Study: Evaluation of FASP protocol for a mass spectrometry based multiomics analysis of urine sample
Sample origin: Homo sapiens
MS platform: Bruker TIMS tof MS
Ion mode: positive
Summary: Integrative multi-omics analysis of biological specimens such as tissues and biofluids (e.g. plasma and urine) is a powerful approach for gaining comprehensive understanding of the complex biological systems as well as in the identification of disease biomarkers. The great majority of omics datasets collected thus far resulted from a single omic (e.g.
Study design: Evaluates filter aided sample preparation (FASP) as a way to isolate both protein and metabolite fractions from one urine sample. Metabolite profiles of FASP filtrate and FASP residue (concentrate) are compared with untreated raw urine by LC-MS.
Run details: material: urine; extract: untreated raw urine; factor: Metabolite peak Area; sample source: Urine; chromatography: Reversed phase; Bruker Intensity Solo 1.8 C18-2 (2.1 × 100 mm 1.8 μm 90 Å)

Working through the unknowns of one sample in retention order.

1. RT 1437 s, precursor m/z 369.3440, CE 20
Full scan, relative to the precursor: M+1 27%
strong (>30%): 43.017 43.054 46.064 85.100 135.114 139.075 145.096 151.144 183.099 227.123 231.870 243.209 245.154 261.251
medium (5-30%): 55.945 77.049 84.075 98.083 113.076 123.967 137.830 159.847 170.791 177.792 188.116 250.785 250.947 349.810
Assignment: Fragments with one fitting formula: 85.100 C6H13+, 46.064 C2H8N+, 43.054 C3H7+, 43.017 C2H3O+.

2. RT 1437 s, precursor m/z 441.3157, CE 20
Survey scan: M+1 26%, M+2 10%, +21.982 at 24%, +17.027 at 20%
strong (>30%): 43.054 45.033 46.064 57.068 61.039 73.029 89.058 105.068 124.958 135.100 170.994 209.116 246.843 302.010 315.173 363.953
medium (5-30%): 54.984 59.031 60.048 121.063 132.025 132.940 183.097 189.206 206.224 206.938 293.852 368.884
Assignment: Fragments with one fitting formula: 135.100 C6H15O3+, 89.058 C4H9O2+, 73.029 C3H5O2+, 57.068 C4H9+, 46.064 C2H8N+, 45.033 C2H5O+, 43.054 C3H7+. Possible markers: 89.058 (polyethylene glycol unit).

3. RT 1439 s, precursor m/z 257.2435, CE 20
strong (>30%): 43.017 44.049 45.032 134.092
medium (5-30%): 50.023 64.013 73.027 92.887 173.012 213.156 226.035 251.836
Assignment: The ion is C16H33O2+. This scan alone may not settle the call. Some main peaks are unassigned, so the spectrum may be mixed. The spectrum may be mixed.

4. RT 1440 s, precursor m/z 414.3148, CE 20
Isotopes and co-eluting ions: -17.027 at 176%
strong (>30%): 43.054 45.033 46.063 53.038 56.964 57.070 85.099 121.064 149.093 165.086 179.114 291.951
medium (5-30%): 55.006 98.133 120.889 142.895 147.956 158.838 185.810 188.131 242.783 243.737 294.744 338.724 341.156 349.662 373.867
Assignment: Fragments with one fitting formula: 85.099 C6H13+, 57.070 C4H9+, 46.063 C2H8N+, 45.033 C2H5O+, 43.054 C3H7+.

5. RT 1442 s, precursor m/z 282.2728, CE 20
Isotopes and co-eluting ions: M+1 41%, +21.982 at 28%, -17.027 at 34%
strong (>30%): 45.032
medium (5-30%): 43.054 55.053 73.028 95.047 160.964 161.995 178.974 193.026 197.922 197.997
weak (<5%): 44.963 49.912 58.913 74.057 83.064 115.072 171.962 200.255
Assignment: Fragments with one fitting formula: 73.028 C3H5O2+, 55.053 C4H7+, 45.032 C2H5O+, 43.054 C3H7+.

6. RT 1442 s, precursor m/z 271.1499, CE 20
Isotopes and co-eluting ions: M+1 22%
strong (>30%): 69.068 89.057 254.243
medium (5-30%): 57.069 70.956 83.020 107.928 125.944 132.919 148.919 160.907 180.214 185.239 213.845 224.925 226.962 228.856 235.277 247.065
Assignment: Fragments with one fitting formula: 69.068 C5H9+, 57.069 C4H9+.

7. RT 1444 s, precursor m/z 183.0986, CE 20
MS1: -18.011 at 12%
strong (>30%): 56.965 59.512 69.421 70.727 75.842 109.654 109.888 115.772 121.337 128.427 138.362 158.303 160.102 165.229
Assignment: The ion is C10H15O3+. This scan alone may not settle the call. Some main peaks are unassigned, so the spectrum may be mixed.

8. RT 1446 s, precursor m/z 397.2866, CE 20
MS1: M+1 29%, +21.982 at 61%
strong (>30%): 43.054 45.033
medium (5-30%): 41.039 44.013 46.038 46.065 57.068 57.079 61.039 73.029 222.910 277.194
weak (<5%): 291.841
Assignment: Fragments with one fitting formula: 73.029 C3H5O2+, 57.068 C4H9+, 46.065 C2H8N+, 45.033 C2H5O+, 43.054 C3H7+, 41.039 C3H5+.

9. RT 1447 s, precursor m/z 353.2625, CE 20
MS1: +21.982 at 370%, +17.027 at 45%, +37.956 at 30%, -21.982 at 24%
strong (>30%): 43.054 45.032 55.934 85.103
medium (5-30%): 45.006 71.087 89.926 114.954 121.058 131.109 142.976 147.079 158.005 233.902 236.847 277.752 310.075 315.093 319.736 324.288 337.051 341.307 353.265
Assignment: Best ion formula, uncertain: C21H37O4+. Another ion of the same compound would help confirm this. (p = 0.69).
Peaks:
- 43.054: C3H7+
- 45.032: C2H5O+
- 71.087: C5H11+
- 147.079: C10H11O+
- 353.265: C21H37O4+ (precursor)

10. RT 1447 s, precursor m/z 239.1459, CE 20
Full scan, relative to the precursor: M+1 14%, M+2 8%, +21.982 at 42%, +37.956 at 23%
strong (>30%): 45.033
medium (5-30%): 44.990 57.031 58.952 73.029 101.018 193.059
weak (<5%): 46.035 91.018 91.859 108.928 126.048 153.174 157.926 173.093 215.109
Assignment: C10H23O6+; most likely C10H22O6 as [M+H]+. No structure assigned. This scan alone may not settle the call. (p = 0.90).
Structure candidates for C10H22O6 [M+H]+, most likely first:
- pentaethylene glycol, OCCOCCOCCOCCOCCO, p=0.26
- not listed, p=0.74
Peaks:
- 45.033: C2H5O+
- 73.029: C3H5O2+

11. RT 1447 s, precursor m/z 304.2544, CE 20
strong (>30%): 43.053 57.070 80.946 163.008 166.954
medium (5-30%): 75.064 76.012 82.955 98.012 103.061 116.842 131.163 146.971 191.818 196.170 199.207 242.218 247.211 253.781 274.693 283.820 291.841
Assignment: Fragments with one fitting formula: 57.070 C4H9+, 43.053 C3H7+.

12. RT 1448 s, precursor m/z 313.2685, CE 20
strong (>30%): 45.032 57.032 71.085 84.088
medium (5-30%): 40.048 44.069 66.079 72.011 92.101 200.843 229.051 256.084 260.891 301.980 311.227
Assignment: Fragments with one fitting formula: 71.085 C5H11+, 57.032 C3H5O+, 45.032 C2H5O+.

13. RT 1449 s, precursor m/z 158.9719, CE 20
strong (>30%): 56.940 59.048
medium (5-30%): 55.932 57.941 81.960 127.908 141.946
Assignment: Reads as inorganic or metal-containing ion. This scan alone may not settle the call. (p = 0.78)

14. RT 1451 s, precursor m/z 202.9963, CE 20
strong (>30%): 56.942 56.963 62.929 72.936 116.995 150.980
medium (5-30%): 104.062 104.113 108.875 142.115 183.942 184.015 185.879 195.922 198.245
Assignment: Reads as inorganic or metal-containing ion. (p = 0.65)

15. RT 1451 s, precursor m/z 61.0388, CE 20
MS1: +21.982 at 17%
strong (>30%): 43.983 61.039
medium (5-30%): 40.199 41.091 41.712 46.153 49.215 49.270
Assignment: Best ion formula, uncertain: CH5N2O+. This scan alone may not settle the call. Some main peaks are unassigned, so the spectrum may be mixed.

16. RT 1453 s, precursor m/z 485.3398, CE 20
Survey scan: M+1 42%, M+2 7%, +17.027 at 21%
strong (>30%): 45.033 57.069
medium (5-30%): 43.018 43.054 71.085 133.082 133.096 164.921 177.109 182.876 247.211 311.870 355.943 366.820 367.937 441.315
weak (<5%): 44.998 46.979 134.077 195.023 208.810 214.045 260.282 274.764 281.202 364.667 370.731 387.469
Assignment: Fragments with one fitting formula: 71.085 C5H11+, 57.069 C4H9+, 45.033 C2H5O+, 43.054 C3H7+, 43.018 C2H3O+.

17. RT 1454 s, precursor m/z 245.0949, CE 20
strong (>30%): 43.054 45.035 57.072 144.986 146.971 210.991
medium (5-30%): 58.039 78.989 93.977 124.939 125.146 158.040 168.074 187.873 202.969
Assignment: Fragments with one fitting formula: 45.035 C2H5O+, 43.054 C3H7+. The spectrum may be mixed.

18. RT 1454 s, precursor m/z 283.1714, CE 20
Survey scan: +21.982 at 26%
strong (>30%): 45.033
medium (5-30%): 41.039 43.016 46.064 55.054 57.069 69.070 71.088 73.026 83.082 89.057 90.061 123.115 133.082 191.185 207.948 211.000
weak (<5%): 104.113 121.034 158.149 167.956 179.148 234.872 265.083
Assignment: Fragments with one fitting formula: 69.070 C5H9+, 57.069 C4H9+, 55.054 C4H7+, 46.064 C2H8N+, 45.033 C2H5O+, 43.016 C2H3O+, 41.039 C3H5+.

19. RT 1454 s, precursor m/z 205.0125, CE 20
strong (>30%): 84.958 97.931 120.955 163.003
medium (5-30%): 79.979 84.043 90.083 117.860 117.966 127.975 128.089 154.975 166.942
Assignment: Reads as inorganic or metal-containing ion. (p = 0.65)
